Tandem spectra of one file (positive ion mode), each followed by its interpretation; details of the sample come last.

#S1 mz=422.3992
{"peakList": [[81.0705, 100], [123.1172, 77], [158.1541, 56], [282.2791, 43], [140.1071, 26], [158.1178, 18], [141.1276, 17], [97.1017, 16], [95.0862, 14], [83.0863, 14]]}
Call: Fragment formulas: 123.1172 C9H15+, 81.0705 C6H9+. Tentative composition C27H52NO2+. RT = 12.2 min

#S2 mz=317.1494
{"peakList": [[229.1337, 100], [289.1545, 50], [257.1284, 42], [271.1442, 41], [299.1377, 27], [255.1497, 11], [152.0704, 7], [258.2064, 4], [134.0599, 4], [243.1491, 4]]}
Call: Peaks explained: 271.1442 C16H19N2O2+, 257.1284 C15H17N2O2+, 255.1497 C16H19N2O+, 229.1337 C14H17N2O+, 152.0704 C8H10NO2+, 134.0599 C8H8NO+. Likely formula C17H20N2O4 ([M+H]+, ion C17H21N2O4+). Class: Tetrapyrroles and derivatives. RT = 6.0 min.
Ranked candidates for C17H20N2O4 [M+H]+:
- CCC1=C(C)C(=O)NC1=Cc1[nH]c(C=O)c(CCC(=O)O)c1C (in silico): 11%
- CCC1=C(C)C(=Cc2[nH]c(C=O)c(CCC(=O)O)c2C)NC1=O (in silico): 5%
- none of these: 84%

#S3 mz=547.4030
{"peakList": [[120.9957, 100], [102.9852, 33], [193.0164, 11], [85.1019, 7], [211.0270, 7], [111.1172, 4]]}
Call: Peaks explained: 193.0164 C6H9O5S+, 120.9957 C3H5O3S+, 102.9852 C3H3O2S+. Tentative composition C30H59O6S+. RT = 12.8 min

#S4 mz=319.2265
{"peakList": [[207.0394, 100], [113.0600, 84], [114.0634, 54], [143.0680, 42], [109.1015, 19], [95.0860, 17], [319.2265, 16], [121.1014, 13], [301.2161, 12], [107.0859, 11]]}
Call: Fragments: 113.0600 C6H9O2+, 109.1015 C8H13+, 95.0860 C7H11+. Ion formula C20H31O3+; adduct and structure open. RT = 9.3 min

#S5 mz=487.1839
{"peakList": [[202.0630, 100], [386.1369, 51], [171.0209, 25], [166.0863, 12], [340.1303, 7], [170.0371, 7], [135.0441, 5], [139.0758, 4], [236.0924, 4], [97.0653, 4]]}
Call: Tentative formulas, best first: C22H32ClN2O8+ (score 0.09, explains 97%). RT = 6.5 min

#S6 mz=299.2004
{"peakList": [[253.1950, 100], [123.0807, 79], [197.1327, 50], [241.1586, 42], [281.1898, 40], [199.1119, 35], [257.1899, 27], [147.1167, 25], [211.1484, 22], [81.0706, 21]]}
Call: Neutral losses: H2O to 281.1898, C2H2O to 257.1899, CH2O2 to 253.1950. Small ions: 123.0807 C8H11O+, 81.0706 C6H9+. RT = 6.4 min

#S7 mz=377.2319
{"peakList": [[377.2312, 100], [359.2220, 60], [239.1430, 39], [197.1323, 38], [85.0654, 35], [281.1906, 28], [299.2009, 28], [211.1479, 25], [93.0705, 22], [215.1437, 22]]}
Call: Assigned ions: 359.2220 C22H31O4+, 281.1906 C20H25O+, 197.1323 C15H17+, 85.0654 C5H9O+. Likely formula C22H32O5 ([M+H]+, ion C22H33O5+). RT = 8.1 min

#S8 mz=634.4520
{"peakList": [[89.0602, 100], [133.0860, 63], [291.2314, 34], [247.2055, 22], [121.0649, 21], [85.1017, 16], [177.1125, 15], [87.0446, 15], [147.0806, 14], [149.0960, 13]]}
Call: Peaks explained: 247.2055 C17H27O+, 177.1125 C8H17O4+, 133.0860 C6H13O3+, 121.0649 C8H9O+, 89.0602 C4H9O2+, 85.1017 C6H13+. [M+NH4]+ of C33H60O10; best candidate, uncertain: Nonoxynol-9, CCCCCCCCCc1ccc(OCCOCCOCCOCCOCCOCCOCCOCCOCCO)cc1. RT = 10.6 min.
Ranked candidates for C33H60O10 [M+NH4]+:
- Nonoxynol-9, CCCCCCCCCc1ccc(OCCOCCOCCOCCOCCOCCOCCOCCOCCO)cc1: 52%
- CCCCCCC(C)(C)c1ccc(OCCOCCOCCOCCOCCOCCOCCOCCOCCO)cc1: 8%
- CCC(C)CC(C)(CC)c1ccc(OCCOCCOCCOCCOCCOCCOCCOCCOCCO)cc1: 6%
- CCC(C)CCC(CC)c1ccc(OCCOCCOCCOCCOCCOCCOCCOCCOCCO)cc1: 6%
- none of these: 28%

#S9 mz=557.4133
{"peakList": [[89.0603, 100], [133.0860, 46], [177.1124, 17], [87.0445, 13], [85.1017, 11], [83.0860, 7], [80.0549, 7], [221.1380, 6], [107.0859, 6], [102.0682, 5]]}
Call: Tentative formulas, best first: C28H58N2NaO7+ (score 0.09, explains 79%). Small ions: 133.0860 C6H13O3+, 89.0603 C4H9O2+, 87.0445 C4H7O2+. Commonly read as 133.0860 (polyethylene glycol unit), 89.0603 (polyethylene glycol unit), though other structures fit. RT = 11.5 min

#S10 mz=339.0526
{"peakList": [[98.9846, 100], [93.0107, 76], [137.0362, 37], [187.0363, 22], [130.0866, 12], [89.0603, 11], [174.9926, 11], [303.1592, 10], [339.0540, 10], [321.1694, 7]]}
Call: Small ions: 130.0866 C6H12NO2+, 89.0603 C4H9O2+. RT = 6.2 min

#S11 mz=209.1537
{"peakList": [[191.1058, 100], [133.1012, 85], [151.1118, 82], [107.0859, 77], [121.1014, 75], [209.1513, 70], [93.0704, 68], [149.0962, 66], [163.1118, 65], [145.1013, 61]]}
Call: Fragments: 163.1118 C11H15O+, 151.1118 C10H15O+, 149.0962 C10H13O+, 133.1012 C10H13+, 107.0859 C8H11+, 93.0704 C7H9+. Likely formula C13H20O2 ([M+H]+, ion C13H21O2+). RT = 6.0 min.
Ranked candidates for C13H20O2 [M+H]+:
- CC(=O)C=CC12OC1(C)CCCC2(C)C: 14%
- none of these: 86%

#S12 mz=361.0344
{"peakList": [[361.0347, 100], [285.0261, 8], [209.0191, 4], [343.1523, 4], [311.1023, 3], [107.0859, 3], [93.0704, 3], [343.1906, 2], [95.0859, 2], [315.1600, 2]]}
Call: Small ions: 107.0859 C8H11+, 95.0859 C7H11+, 93.0704 C7H9+. RT = 6.2 min

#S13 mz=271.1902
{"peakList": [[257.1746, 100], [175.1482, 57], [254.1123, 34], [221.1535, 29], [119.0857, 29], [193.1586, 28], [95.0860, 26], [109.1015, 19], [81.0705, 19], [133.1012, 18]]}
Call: Fragments: 257.1746 C14H25O4+, 221.1535 C14H21O2+, 193.1586 C13H21O+, 175.1482 C13H19+, 119.0857 C9H11+, 95.0860 C7H11+. A weak lead: FA 14:2;O2 methyl ester, C15H26O4, [M+H]+. RT = 9.9 min

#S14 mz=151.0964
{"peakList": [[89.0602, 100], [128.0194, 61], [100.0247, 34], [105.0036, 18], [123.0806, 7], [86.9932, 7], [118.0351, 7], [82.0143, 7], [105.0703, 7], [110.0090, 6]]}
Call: Likely Triethylene glycol, OCCOCCOCCO (C6H14O4, [M+H]+). RT = 1.0 min

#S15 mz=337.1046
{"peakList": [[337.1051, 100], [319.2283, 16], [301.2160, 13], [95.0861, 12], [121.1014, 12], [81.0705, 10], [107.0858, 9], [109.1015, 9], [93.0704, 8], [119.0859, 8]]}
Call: Tentative composition C18H18NaO5+. This spectrum alone may not be enough to confirm it. RT = 9.8 min

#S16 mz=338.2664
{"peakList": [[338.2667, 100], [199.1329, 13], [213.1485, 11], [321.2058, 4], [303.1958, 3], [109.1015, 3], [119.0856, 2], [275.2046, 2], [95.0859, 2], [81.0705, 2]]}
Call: Small ions: 119.0856 C9H11+, 109.1015 C8H13+, 95.0859 C7H11+. RT = 9.2 min

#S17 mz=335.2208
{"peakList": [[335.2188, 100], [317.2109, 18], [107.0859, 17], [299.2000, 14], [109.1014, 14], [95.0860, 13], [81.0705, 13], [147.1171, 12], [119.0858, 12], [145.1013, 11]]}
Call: Neutral losses: H2O to 317.2109, 2 H2O to 299.2000. Small ions: 109.1014 C8H13+, 107.0859 C8H11+, 95.0860 C7H11+. RT = 9.6 min

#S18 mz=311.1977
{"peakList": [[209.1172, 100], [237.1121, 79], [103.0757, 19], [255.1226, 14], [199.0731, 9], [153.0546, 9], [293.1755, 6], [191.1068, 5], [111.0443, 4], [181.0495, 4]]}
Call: Small ions: 153.0546 C8H9O3+, 103.0757 C5H11O2+. RT = 9.0 min

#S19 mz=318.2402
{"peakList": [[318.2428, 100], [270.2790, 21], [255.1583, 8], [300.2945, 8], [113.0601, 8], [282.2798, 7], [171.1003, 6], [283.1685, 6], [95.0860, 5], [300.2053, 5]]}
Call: Small ions: 113.0601 C6H9O2+, 95.0860 C7H11+. RT = 9.7 min

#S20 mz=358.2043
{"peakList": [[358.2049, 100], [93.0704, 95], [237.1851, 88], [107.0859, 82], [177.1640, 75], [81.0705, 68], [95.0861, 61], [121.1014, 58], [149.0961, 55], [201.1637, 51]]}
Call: Fragments: 237.1851 C15H25O2+, 93.0704 C7H9+. Likely formula C18H31NO4S ([M+H]+, ion C18H32NO4S+). RT = 7.5 min

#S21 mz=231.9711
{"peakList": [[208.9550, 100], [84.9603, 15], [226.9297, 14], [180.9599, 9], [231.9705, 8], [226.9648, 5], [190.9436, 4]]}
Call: Likely inorganic or metal-containing ion. RT = 0.7 min

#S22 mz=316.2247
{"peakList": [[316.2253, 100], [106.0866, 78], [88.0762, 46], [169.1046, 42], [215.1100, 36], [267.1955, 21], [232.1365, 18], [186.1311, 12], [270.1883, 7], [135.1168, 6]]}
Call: Ion formula C18H31NNaO2+; adduct and structure open. Another ion of the same compound would help confirm this. RT = 9.9 min

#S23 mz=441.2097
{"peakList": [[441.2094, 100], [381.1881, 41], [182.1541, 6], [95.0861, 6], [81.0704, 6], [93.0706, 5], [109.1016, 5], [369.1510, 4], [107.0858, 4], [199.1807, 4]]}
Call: Fragments: 109.1016 C8H13+, 107.0858 C8H11+, 95.0861 C7H11+, 93.0706 C7H9+, 81.0704 C6H9+. Likely formula C20H34O9 ([M+Na]+, ion C20H34NaO9+). RT = 9.9 min

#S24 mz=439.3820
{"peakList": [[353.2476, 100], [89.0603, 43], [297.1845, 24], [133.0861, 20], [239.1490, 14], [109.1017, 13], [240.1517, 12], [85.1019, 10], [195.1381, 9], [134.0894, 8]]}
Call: Tentative composition C23H52NO6+. What was isolated is the M+1 isotope of that ion. RT = 11.1 min

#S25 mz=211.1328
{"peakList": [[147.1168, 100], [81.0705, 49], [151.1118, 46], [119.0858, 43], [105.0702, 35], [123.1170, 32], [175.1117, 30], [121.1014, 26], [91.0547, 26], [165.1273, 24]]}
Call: Peaks explained: 151.1118 C10H15O+, 147.1168 C11H15+, 81.0705 C6H9+. A weak lead: FA 12:2;O2, C12H20O4, [M+H-H2O]+. RT = 6.7 min

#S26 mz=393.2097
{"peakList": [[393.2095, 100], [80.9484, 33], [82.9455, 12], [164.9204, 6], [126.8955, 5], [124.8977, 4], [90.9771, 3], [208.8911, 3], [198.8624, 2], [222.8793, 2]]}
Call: Tentative composition C16H34NaO9+. Another ion of the same compound would help confirm this. RT = 0.7 min

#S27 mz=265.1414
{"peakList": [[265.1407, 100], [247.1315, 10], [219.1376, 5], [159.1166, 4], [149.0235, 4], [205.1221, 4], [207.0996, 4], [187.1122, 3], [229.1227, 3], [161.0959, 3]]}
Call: Neutral losses: H2O to 247.1315, CH2O2 to 219.1376, C2H4O2 to 205.1221. RT = 5.2 min

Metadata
Source given for the study: environmental samples
MS platform: Q Exactive
Preparation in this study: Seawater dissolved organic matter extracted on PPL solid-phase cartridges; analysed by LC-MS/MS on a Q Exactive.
Extract: PPL solid phase extraction
Setting: coastal survey (MBHUI)
Material: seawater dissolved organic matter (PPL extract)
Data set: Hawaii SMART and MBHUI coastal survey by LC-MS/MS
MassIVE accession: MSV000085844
